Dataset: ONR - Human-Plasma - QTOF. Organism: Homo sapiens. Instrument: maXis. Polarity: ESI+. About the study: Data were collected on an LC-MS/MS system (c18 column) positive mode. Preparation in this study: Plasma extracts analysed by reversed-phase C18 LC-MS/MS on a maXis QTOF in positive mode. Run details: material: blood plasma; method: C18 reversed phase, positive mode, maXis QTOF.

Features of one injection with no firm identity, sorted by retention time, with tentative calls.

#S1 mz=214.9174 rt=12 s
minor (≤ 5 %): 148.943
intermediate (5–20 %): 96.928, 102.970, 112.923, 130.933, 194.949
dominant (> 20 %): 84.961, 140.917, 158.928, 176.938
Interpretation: Likely inorganic or metal-containing ion.

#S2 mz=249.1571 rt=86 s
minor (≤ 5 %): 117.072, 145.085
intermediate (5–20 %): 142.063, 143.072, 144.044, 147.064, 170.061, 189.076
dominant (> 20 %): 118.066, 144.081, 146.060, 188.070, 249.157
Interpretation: The ion is C12H22N2NaO2+. Another ion of the same compound would help confirm this.

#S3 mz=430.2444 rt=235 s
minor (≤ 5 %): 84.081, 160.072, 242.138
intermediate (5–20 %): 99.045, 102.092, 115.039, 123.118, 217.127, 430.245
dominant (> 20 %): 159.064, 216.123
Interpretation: [M+H]+ of C21H35NO8, probably COC(=O)CCC(=O)OCCN1C(C)(C)CC(OC(=O)CCC(=O)OC)CC1(C)C. Class: Carboxylic acids and derivatives.
Ranked candidates for C21H35NO8 [M+H]+: COC(=O)CCC(=O)OCCN1C(C)(C)CC(OC(=O)CCC(=O)OC)CC1(C)C (78%); not listed (22%)

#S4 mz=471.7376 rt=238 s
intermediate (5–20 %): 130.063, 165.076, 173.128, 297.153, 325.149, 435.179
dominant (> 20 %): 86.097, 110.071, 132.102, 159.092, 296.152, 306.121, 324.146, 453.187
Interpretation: Fragments with one fitting formula: 173.128 C8H17N2O2+, 165.076 C6H13O5+, 159.092 C10H11N2+, 132.102 C6H14NO2+, 110.071 C5H8N3+. Possible markers: 159.092 (tryptophan immonium), 110.071 (histidine immonium).

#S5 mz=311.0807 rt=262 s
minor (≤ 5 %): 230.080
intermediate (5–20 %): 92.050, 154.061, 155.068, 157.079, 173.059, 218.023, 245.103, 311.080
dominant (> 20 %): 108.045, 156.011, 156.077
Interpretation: Peaks explained: 245.103 C12H13N4O2+, 218.023 C6H8N3O4S+, 156.077 C6H10N3O2+, 156.011 C6H6NO2S+, 108.045 C6H6NO+, 92.050 C6H6N+. [M+H]+ of C12H14N4O4S, probably Sulfadimethoxine, COc1cc(NS(=O)(=O)c2ccc(N)cc2)nc(OC)n1. Class: Benzene and substituted derivatives.
Ranked candidates for C12H14N4O4S [M+H]+: Sulfadimethoxine, COc1cc(NS(=O)(=O)c2ccc(N)cc2)nc(OC)n1 (79%); sulphamoprine, COc1cc(OC)nc(NS(=O)(=O)c2ccc(N)cc2)n1 (9%); Sulfadoxine, COc1ncnc(NS(=O)(=O)c2ccc(N)cc2)c1OC (5%); not listed (7%)

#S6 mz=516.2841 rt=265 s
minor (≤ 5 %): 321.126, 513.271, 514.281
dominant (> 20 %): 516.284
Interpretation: Best ion formula, uncertain: C22H46NO10S+. A better scan would help confirm this.

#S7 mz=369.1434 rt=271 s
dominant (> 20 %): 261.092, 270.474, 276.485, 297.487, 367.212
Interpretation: Best ion formula, uncertain: C18H22N2NaO5+. Another ion of the same compound would help confirm this. Some main peaks are unassigned, so the spectrum may be mixed.

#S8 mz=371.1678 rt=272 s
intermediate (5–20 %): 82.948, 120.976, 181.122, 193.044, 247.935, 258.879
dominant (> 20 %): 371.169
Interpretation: Best ion formula, uncertain: C16H28NaO8+. Another ion of the same compound would help confirm this.

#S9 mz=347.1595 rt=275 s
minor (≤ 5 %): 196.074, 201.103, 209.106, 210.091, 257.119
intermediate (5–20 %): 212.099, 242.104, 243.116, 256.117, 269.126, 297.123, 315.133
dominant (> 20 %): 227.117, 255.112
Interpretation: Main product ions: 227.117 C14H15N2O+, 210.091 C14H12NO+, 201.103 C12H13N2O+. C18H23N2O5+; most likely C18H22N2O5 as [M+H]+. No structure assigned.

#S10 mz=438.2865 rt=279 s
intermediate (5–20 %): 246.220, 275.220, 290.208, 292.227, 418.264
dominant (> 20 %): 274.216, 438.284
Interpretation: Best ion formula, uncertain: C24H40NO6+.

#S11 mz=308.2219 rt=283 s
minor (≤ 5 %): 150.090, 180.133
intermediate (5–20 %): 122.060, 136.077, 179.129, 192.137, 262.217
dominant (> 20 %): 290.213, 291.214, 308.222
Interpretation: Neutral losses: CH2O2 to 262.217. The ion is C18H30NO3+. A better scan would help confirm this.

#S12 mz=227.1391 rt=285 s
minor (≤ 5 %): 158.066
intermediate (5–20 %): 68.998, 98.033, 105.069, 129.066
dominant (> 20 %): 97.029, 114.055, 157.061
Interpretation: Peaks explained: 157.061 C6H9N2O3+, 97.029 C5H5O2+. Tentatively pentobarbital, CCCC(C)C1(CC)C(=O)NC(=O)NC1=O (C11H18N2O3, [M+H]+). Class: Azolidines.
Ranked candidates for C11H18N2O3 [M+H]+: pentobarbital, CCCC(C)C1(CC)C(=O)NC(=O)NC1=O (58%); 5-ethyl-5-pentan-3-yl-1,3-diazinane-2,4,6-trione, CCC(CC)C1(CC)C(=O)NC(=O)NC1=O (6%); Amobarbital, CCC1(CCC(C)C)C(=O)N=C(O)NC1=O (6%); 5-ethyl-1-pentan-2-yl-1,3-diazinane-2,4,6-trione, CCCC(C)N1C(=O)NC(=O)C(CC)C1=O (5%); not listed (25%)

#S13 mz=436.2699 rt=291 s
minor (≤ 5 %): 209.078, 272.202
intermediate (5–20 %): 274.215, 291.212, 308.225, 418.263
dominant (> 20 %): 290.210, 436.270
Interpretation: The ion is C24H38NO6+.

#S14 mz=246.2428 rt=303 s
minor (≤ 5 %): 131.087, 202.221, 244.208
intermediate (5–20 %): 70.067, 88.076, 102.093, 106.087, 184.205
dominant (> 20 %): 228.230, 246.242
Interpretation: The ion is C14H32NO2+. A better scan would help confirm this.

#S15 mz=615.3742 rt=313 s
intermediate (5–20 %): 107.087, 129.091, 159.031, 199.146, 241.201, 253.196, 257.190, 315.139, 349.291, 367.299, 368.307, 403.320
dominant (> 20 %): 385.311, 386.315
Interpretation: C32H55O11+; most likely C32H54O11 as [M+H]+. No structure assigned. Class: Steroids and steroid derivatives.

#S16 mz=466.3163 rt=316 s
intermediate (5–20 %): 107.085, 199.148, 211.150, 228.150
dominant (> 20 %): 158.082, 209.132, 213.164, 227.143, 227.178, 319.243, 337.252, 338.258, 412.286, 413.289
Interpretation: Neutral losses: 3 H2O to 412.286. Peaks explained: 412.286 C26H38NO3+, 319.243 C24H31+, 227.143 C16H19O+, 213.164 C16H21+. [M+H]+ of C26H43NO6, probably glycocholic acid, CC(CCC(=O)NCC(=O)O)C1CCC2C3C(O)CC4CC(O)CCC4(C)C3CC(O)C12C. Class: Steroids and steroid derivatives.
Ranked candidates for C26H43NO6 [M+H]+: glycocholic acid, CC(CCC(=O)NCC(=O)O)C1CCC2C3C(O)CC4CC(O)CCC4(C)C3CC(O)C12C (88%); not listed (12%)

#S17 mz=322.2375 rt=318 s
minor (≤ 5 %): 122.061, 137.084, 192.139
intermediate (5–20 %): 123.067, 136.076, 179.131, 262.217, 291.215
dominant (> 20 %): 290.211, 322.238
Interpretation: Neutral losses: CH4O to 290.211, C2H4O2 to 262.217. [M+H]+ of C19H31NO3; a weak lead is methyl 12-(5-hydroxy-6-methyl-2-pyridinyl)dodecanoate, COC(=O)CCCCCCCCCCCc1ccc(O)c(C)n1 or something close to it.
Ranked candidates for C19H31NO3 [M+H]+: methyl 12-(5-hydroxy-6-methyl-2-pyridinyl)dodecanoate, COC(=O)CCCCCCCCCCCc1ccc(O)c(C)n1 (27%); not listed (73%)

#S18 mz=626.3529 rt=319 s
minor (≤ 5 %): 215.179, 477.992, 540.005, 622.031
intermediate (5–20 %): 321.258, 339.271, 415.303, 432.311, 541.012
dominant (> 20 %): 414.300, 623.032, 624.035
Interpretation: Fragment formulas: 432.311 C26H42NO4+, 414.300 C26H40NO3+, 321.258 C24H33+, 215.179 C16H23+. C32H52NO11+; most likely C32H51NO11 as [M+H]+. No structure assigned. Some main peaks are unassigned, so the spectrum may be mixed.

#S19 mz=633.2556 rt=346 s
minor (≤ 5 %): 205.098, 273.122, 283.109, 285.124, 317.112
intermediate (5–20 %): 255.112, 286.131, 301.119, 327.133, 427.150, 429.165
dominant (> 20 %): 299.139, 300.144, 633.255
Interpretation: Best ion formula, uncertain: C33H37N4O9+.

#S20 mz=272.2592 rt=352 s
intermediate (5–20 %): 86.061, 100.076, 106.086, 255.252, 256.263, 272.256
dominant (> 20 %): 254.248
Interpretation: Neutral losses: H2O to 254.248. Assigned ions: 254.248 C16H32NO+, 106.086 C4H12NO2+, 100.076 C5H10NO+, 86.061 C4H8NO+. C16H34NO2+; most likely C16H33NO2 as [M+H]+. No structure assigned.
Ranked candidates for C16H33NO2 [M+H]+: CCCCCCCCCCCCN1CCOC(O)C1 (in silico) (11%); not listed (89%)

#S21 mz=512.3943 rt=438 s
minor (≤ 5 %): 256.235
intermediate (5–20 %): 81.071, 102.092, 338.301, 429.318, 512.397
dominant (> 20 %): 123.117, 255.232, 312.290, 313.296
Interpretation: C29H54NO6+; most likely C29H53NO6 as [M+H]+. No structure assigned.
Ranked candidates for C29H53NO6 [M+H]+: CCCCCCCCCCCCCC(=O)OCCN1C(C)(C)CC(OC(=O)CCC(=O)O)CC1(C)C (in silico) (17%); not listed (83%)

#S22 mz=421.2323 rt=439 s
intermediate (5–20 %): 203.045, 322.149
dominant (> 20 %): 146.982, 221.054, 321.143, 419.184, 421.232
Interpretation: C18H39NaO7P+; most likely C18H39O7P as [M+Na]+. No structure assigned.

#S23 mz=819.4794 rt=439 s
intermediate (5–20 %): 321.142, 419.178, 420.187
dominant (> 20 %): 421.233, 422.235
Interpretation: Best ion formula, uncertain: C36H78NaO14P2+.

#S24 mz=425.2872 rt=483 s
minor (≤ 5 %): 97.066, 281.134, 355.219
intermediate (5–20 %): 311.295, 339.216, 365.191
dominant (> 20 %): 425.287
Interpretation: Best ion formula, uncertain: C22H42NaO6+. A better scan would help confirm this.

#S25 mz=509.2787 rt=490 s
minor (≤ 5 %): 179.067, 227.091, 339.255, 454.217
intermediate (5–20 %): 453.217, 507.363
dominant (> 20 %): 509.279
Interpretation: Neutral losses: C4H8 to 453.217. The ion is C29H43NaO4P+. Another ion of the same compound would help confirm this.

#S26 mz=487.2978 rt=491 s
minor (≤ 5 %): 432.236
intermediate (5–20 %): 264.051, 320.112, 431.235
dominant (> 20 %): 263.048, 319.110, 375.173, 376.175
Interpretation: Neutral losses: C4H8 to 431.235. Assigned ions: 375.173 C21H28O4P+, 319.110 C17H20O4P+. Tentatively CC(C)(C)c1cc2c(c(C(C)(C)C)c1)OP(=O)(O)Oc1c(cc(C(C)(C)C)cc1C(C)(C)C)C2 (C29H43O4P, [M+H]+). Class: Organic phosphoric acids and derivatives.
Ranked candidates for C29H43O4P [M+H]+: CC(C)(C)c1cc2c(c(C(C)(C)C)c1)OP(=O)(O)Oc1c(cc(C(C)(C)C)cc1C(C)(C)C)C2 (53%); CC(C)(C)c1ccc2c(C(C)(C)C)c1Cc1c(C(C)(C)C)ccc(c1C(C)(C)C)OP(=O)(O)O2 (4%); COP1(=O)Oc2c(cc(C(C)(C)C)cc2C(C)(C)C)-c2cc(C(C)(C)C)cc(C(C)(C)C)c2O1 (4%); CC(C)(C)c1cc2c(c(C(C)(C)C)c1)Cc1c(cc(C(C)(C)C)cc1C(C)(C)C)OP(=O)(O)O2 (4%); not listed (35%)

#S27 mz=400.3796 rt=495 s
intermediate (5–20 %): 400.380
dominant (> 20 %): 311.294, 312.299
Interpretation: [M]+ of C24H50NO3; a weak lead is 2-hydroxyethyl-dimethyl-(2-octadecanoyloxyethyl)azanium, CCCCCCCCCCCCCCCCCC(=O)OCC[N+](C)(C)CCO or something close to it.
Ranked candidates for C24H50NO3 [M]+: 2-hydroxyethyl-dimethyl-(2-octadecanoyloxyethyl)azanium, CCCCCCCCCCCCCCCCCC(=O)OCC[N+](C)(C)CCO (59%); not listed (41%)

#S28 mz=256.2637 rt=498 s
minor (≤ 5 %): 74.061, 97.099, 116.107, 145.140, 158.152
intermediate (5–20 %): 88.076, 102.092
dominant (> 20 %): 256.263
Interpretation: C16H34NO+; most likely C16H33NO as [M+H]+. No structure assigned. A better scan would help confirm this.
Ranked candidates for C16H33NO [M+H]+: Palmitamide, CCCCCCCCCCCCCCCC(N)=O (35%); not listed (65%)

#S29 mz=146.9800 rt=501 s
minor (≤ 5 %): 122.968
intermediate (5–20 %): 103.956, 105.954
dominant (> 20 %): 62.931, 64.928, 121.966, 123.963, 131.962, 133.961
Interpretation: Likely inorganic or metal-containing ion.
